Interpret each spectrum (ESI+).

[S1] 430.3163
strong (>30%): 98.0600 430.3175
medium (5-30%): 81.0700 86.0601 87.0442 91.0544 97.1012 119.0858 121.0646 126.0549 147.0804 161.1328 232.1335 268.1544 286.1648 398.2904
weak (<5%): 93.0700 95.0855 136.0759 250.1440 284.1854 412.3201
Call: Best ion formula, uncertain: C23H44NO6+. This ion alone may not settle the call. (p = 0.57). Retention 9.2 min.
Assigned peaks: 81.0700 C6H9+; 86.0601 C4H8NO+; 87.0442 C4H7O2+; 91.0544 C7H7+; 93.0700 C7H9+; 95.0855 C7H11+; 97.1012 C7H13+; 98.0600 C5H8NO+; 119.0858 C9H11+; 121.0646 C8H9O+; 126.0549 C6H8NO2+; 136.0759 C8H10NO+; 147.0804 C10H11O+; 161.1328 C12H17+; 232.1335 C14H18NO2+; 284.1854 C15H26NO4+; 286.1648 C14H24NO5+; 398.2904 C22H40NO5+ loss of CH4O; 430.3175 C23H44NO6+ precursor

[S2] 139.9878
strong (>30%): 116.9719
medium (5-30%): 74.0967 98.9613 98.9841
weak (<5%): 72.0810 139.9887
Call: Likely inorganic or metal-containing ion. (p = 0.80). Retention 9.6 min.

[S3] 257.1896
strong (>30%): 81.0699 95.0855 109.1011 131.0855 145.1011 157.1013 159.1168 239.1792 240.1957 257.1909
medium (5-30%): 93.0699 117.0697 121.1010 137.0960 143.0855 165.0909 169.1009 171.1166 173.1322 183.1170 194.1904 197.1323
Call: Ion formula C18H25O+; adduct and structure open. (p = 1.00). Retention 9.7 min.
Assigned peaks: 81.0699 C6H9+; 93.0699 C7H9+; 95.0855 C7H11+; 109.1011 C8H13+; 117.0697 C9H9+; 121.1010 C9H13+; 131.0855 C10H11+; 137.0960 C9H13O+; 143.0855 C11H11+; 145.1011 C11H13+; 157.1013 C12H13+; 159.1168 C12H15+ loss of C6H10O; 169.1009 C13H13+ loss of C5H12O; 171.1166 C13H15+ loss of C5H10O; 173.1322 C13H17+ loss of C5H8O; 183.1170 C14H15+ loss of C4H10O; 197.1323 C15H17+ loss of C3H8O; 239.1792 C18H23+ loss of H2O; 257.1909 C18H25O+ precursor

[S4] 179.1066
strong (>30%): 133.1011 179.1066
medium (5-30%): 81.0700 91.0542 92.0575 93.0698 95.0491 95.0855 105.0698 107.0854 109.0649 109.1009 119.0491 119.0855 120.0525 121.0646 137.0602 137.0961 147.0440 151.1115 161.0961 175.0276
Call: Likely formula C11H14O2 ([M+H]+, ion C11H15O2+). (p = 0.76). Retention 9.1 min.
Assigned peaks: 81.0700 C6H9+ loss of C5H6O2; 91.0542 C7H7+ loss of C4H8O2; 93.0698 C7H9+ loss of C4H6O2; 95.0491 C6H7O+ loss of C5H8O; 95.0855 C7H11+ loss of C4H4O2; 105.0698 C8H9+ loss of C3H6O2; 107.0854 C8H11+ loss of C3H4O2; 109.0649 C7H9O+ loss of C4H6O; 109.1009 C8H13+ loss of C3H2O2; 119.0491 C8H7O+ loss of C3H8O; 119.0855 C9H11+ loss of C2H4O2; 121.0646 C8H9O+ loss of C3H6O; 133.1011 C10H13+ loss of CH2O2; 137.0602 C8H9O2+ loss of C3H6; 137.0961 C9H13O+ loss of C2H2O; 151.1115 C10H15O+ loss of CO; 161.0961 C11H13O+ loss of H2O; 179.1066 C11H15O2+ precursor
Candidates, with the chance of each: 19% Loliolide, CC1(C)CC(O)CC2(C)OC(=O)C=C12 as [M+H-H2O]+; 4% 4a,7-dimethyl-6,8a-dihydro-5H-chromen-2-one, CC1=CC2OC(=O)C=CC2(C)CC1 as [M+H]+; 77% none of these

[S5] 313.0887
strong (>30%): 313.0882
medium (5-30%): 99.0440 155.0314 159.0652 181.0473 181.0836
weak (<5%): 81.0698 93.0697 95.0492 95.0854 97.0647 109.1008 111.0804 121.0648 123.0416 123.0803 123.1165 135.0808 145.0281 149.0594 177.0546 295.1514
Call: Best ion formula, uncertain: C12H18NaO8+. (p = 0.50). Retention 9.5 min.
Assigned peaks: 81.0698 C6H9+; 93.0697 C7H9+; 95.0492 C6H7O+; 95.0854 C7H11+; 97.0647 C6H9O+; 99.0440 C5H7O2+; 109.1008 C8H13+; 111.0804 C7H11O+; 121.0648 C8H9O+; 123.0416 C5H8NaO2+; 123.0803 C8H11O+; 123.1165 C9H15+; 135.0808 C9H11O+; 145.0281 C9H5O2+; 149.0594 C9H9O2+; 155.0314 C5H8NaO4+; 159.0652 C7H11O4+; 177.0546 C10H9O3+; 181.0473 C7H10NaO4+; 181.0836 C8H14NaO3+; 313.0882 C12H18NaO8+ precursor

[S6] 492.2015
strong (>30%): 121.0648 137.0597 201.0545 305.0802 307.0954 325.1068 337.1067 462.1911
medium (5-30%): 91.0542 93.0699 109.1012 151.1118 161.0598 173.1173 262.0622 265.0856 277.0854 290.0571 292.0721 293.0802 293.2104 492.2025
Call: [M+H]+ of C28H29NO7; best candidate, uncertain: COc1cc(C2Oc3c(OC)cc(C=CC(=O)NCCc4ccc(O)cc4)cc3C2CO)ccc1O. Likely class: 2-arylbenzofuran flavonoids. (p = 0.52). Retention 9.6 min.
Assigned peaks: 91.0542 C7H7+; 93.0699 C7H9+; 109.1012 C8H13+; 121.0648 C8H9O+; 137.0597 C8H9O2+; 151.1118 C10H15O+; 161.0598 C10H9O2+; 173.1173 C9H17O3+; 201.0545 C12H9O3+; 262.0622 C17H10O3+•; 265.0856 C17H13O3+; 277.0854 C18H13O3+; 290.0571 C18H10O4+•; 293.0802 C18H13O4+; 305.0802 C19H13O4+; 307.0954 C19H15O4+; 325.1068 C19H17O5+; 337.1067 C20H17O5+; 462.1911 C27H28NO6+ loss of CH2O; 492.2025 C28H30NO7+ precursor
Candidates for C28H29NO7 [M+H]+, with the chance of each: 52% COc1cc(C2Oc3c(OC)cc(C=CC(=O)NCCc4ccc(O)cc4)cc3C2CO)ccc1O; 48% none of these

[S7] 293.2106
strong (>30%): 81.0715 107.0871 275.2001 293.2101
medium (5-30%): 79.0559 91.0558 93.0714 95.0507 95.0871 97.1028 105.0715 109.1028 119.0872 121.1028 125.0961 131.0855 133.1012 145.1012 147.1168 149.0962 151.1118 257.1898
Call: Ion formula C18H29O3+; adduct and structure open. This scan alone may not settle the call. Retention 9.7 min.

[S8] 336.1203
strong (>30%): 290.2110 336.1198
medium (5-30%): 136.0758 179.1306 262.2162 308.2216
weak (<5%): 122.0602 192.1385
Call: Ion formula C18H19NNaO4+; adduct and structure open. This ion alone may not settle the call. Retention 9.3 min.

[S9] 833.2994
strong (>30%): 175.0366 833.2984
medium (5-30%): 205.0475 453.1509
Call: Likely formula C42H50O16 ([M+Na]+, ion C42H50NaO16+). (p = 0.84). Retention 9.5 min.
Assigned peaks: 175.0366 C8H8NaO3+; 205.0475 C9H10NaO4+; 453.1509 C23H26NaO8+; 833.2984 C42H50NaO16+ precursor
Candidates for C42H50O16 [M+Na]+, with the chance of each: 22% COc1cc(C(O)C(CO)Oc2c(OC)cc(C3OCC4C(c5cc(OC)c(OC(CO)C(O)c6ccc(O)c(OC)c6)c(OC)c5)OCC34)cc2OC)ccc1O; 6% COc1cc(C(O)C(CO)Oc2ccc(C(O)C(CO)Oc3c(OC)cc(C4OCC5C(c6cc(OC)c(O)c(OC)c6)OCC45)cc3OC)cc2OC)ccc1O; 5% COc1cc(C(O)C(CO)Oc2c(OC)cc(C(O)C(CO)Oc3c(OC)cc(C4Oc5c(OC)cc(C=CCO)cc5C4CO)cc3OC)cc2OC)ccc1O; 4% COc1cc(C(O)C(CO)Oc2c(OC)cc(C3OCC4C(c5cc(OC)c(OC(CO)C(O)c6cccc(O)c6OC)c(OC)c5)OCC34)cc2OC)ccc1O; 63% none of these

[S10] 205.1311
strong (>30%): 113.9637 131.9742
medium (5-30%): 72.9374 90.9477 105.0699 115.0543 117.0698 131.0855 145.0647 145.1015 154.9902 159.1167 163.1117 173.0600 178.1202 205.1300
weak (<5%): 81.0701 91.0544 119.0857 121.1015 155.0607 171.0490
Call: Best ion formula, uncertain: C10H18N2NaO+. Some main peaks are unassigned, so the spectrum may be mixed. Retention 9.6 min.

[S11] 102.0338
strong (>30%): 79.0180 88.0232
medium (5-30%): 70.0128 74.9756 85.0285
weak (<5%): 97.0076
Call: Unassigned. Retention 9.3 min.

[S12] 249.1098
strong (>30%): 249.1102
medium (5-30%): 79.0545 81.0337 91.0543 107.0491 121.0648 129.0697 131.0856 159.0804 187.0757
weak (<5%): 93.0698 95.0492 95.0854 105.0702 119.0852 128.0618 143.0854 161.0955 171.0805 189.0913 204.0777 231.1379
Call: Best ion formula, uncertain: C12H18NaO4+. The call may need more than this one scan. (p = 0.64). Retention 9.2 min.
Assigned peaks: 79.0545 C6H7+; 81.0337 C5H5O+; 91.0543 C7H7+; 93.0698 C7H9+; 95.0492 C6H7O+; 95.0854 C7H11+; 105.0702 C8H9+; 107.0491 C7H7O+; 119.0852 C9H11+; 121.0648 C8H9O+; 128.0618 C10H8+•; 129.0697 C10H9+; 131.0856 C10H11+; 143.0854 C11H11+; 159.0804 C11H11O+ loss of CH7NaO3; 161.0955 C11H13O+ loss of CH5NaO3; 171.0805 C12H11O+ loss of H7NaO3; 189.0913 C12H13O2+ loss of H5NaO2; 249.1102 C12H18NaO4+ precursor

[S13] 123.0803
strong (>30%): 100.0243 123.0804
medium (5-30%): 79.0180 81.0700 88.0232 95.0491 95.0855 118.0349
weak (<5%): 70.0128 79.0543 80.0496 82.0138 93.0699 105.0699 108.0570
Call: Likely formula C8H10O ([M+H]+, ion C8H11O+). Retention 9.2 min.

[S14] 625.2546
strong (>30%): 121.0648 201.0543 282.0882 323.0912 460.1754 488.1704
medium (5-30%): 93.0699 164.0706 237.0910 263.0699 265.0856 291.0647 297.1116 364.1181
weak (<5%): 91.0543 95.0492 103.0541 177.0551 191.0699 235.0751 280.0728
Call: [M+H]+ of C36H36N2O8; a weak lead is Cannabisin D, COc1cc(C2c3cc(O)c(OC)cc3C=C(C(=O)NCCc3ccc(O)cc3)C2C(=O)NCCc2ccc(O)cc2)ccc1O or something close to it. (p = 0.52). Retention 9.5 min.
Assigned peaks: 93.0699 C7H9+; 103.0541 C8H7+; 121.0648 C8H9O+; 164.0706 C9H10NO2+; 177.0551 C10H9O3+; 191.0699 C11H11O3+; 201.0543 C12H9O3+; 237.0910 C16H13O2+; 263.0699 C17H11O3+; 265.0856 C17H13O3+; 282.0882 C17H14O4+•; 291.0647 C18H11O4+; 297.1116 C18H17O4+; 323.0912 C19H15O5+; 364.1181 C21H18NO5+; 460.1754 C27H26NO6+; 488.1704 C28H26NO7+
Candidates for C36H36N2O8 [M+H]+, with the chance of each: 32% Cannabisin D, COc1cc(C2c3cc(O)c(OC)cc3C=C(C(=O)NCCc3ccc(O)cc3)C2C(=O)NCCc2ccc(O)cc2)ccc1O; 8% COc1cc(C2c3cc(O)c(OC)cc3C(=CC(=O)NCCc3ccc(O)cc3)C2C(=O)NCCc2ccc(O)cc2)ccc1O; 6% Grossamide or its isomer, COc1cc(C2Oc3c(OC)cc(C=CC(=O)NCCc4ccc(O)cc4)cc3C2C(=O)NCCc2ccc(O)cc2)ccc1O; 3% Heliotropamide, COc1cc(C=C2C(=O)N(CCc3ccc(O)cc3)C(c3ccc(O)c(OC)c3)C2C(=O)NCCc2ccc(O)cc2)ccc1O; 3% COc1cc(C=C(C(=O)NCCc2ccc(O)cc2)C(=Cc2ccc(O)c(OC)c2)C(=O)NCCc2ccc(O)cc2)ccc1O; 48% none of these

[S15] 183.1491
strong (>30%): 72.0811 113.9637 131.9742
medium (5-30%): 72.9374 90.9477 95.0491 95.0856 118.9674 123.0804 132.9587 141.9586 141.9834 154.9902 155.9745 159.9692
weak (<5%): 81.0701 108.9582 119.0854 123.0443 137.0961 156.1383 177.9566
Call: Likely formula C10H18N2O ([M+H]+, ion C10H19N2O+). Some main peaks are unassigned, so the spectrum may be mixed. Retention 9.6 min.

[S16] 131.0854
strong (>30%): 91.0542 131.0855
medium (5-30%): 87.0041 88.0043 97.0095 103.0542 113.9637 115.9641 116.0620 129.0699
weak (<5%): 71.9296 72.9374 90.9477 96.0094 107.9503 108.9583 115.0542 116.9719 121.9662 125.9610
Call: Best ion formula, uncertain: C10H11+. Retention 9.4 min.

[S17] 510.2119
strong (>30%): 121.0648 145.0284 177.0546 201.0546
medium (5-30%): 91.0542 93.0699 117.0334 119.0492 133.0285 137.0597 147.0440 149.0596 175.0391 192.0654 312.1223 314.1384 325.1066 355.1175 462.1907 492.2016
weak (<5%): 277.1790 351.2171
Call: Likely Erythro-canabisine H, COc1cc(C(O)C(CO)Oc2ccc(C=CC(=O)NCCc3ccc(O)cc3)cc2OC)ccc1O (C28H31NO8, [M+H]+). Likely class: Lignan glycosides. (p = 0.74). Retention 9.2 min.
Assigned peaks: 91.0542 C7H7+ benzyl/tropylium; 93.0699 C7H9+; 117.0334 C8H5O+; 119.0492 C8H7O+; 121.0648 C8H9O+; 133.0285 C8H5O2+; 137.0597 C8H9O2+; 145.0284 C9H5O2+; 147.0440 C9H7O2+ coumaroyl acylium; 149.0596 C9H9O2+; 175.0391 C10H7O3+; 177.0546 C10H9O3+ feruloyl acylium; 192.0654 C10H10NO3+; 201.0546 C12H9O3+; 277.1790 C17H25O3+; 312.1223 C18H18NO4+; 314.1384 C18H20NO4+; 325.1066 C19H17O5+; 355.1175 C20H19O6+; 462.1907 C27H28NO6+ loss of CH4O2; 492.2016 C28H30NO7+ loss of H2O
Candidates for C28H31NO8 [M+H]+, with the chance of each: 74% Erythro-canabisine H, COc1cc(C(O)C(CO)Oc2ccc(C=CC(=O)NCCc3ccc(O)cc3)cc2OC)ccc1O; 26% none of these

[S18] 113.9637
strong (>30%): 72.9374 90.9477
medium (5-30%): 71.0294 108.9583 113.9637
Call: Probably not a sample metabolite as such: iron adduct ion, FeC2H4NO+. (p = 0.97). Retention 9.5 min.

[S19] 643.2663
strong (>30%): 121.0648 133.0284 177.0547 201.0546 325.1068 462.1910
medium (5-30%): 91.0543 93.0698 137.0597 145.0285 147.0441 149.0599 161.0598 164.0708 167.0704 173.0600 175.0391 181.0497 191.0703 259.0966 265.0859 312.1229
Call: [M+H]+ of C36H38N2O9; best candidate, uncertain: Cannabisin E, COc1cc(C(O)C(Oc2ccc(C=CC(=O)NCCc3ccc(O)cc3)cc2OC)C(=O)NCCc2ccc(O)cc2)ccc1O. (p = 0.57). Retention 9.5 min.
Assigned peaks: 91.0543 C7H7+; 93.0698 C7H9+; 121.0648 C8H9O+; 133.0284 C8H5O2+; 137.0597 C8H9O2+; 145.0285 C9H5O2+; 147.0441 C9H7O2+; 149.0599 C9H9O2+; 161.0598 C10H9O2+; 164.0708 C9H10NO2+; 167.0704 C9H11O3+; 173.0600 C11H9O2+; 175.0391 C10H7O3+; 177.0547 C10H9O3+; 181.0497 C9H9O4+; 191.0703 C11H11O3+; 201.0546 C12H9O3+; 259.0966 C15H15O4+; 265.0859 C17H13O3+; 312.1229 C18H18NO4+; 325.1068 C19H17O5+; 462.1910 C27H28NO6+
Candidates for C36H38N2O9 [M+H]+, with the chance of each: 57% Cannabisin E, COc1cc(C(O)C(Oc2ccc(C=CC(=O)NCCc3ccc(O)cc3)cc2OC)C(=O)NCCc2ccc(O)cc2)ccc1O; 11% COc1cc(C=CC(=O)NCCc2ccc(O)cc2)cc(OC(C(=O)NCCc2ccc(O)cc2)C(O)c2ccc(O)c(OC)c2)c1; 32% none of these

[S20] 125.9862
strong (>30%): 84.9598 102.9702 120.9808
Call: Probably not a sample metabolite as such: calcium adduct ion, CaC3H4NO2+. (p = 0.65). Retention 9.6 min.

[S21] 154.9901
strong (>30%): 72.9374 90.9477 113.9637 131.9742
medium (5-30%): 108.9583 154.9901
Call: Likely inorganic or metal-containing ion. (p = 0.80). Retention 9.5 min.

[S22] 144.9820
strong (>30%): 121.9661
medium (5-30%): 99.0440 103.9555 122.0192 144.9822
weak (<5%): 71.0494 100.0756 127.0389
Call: Likely inorganic or metal-containing ion. (p = 0.80). Retention 9.3 min.

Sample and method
Sample origin: Solanum lycopersicum
Acquired on: Q Exactive
Study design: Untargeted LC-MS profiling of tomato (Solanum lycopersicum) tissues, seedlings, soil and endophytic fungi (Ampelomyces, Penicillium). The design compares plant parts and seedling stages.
Extract: methanol-water (1:1)
Material: Stem
Method: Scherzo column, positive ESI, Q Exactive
Project: Tomato Endophyte Positive Mode
MassIVE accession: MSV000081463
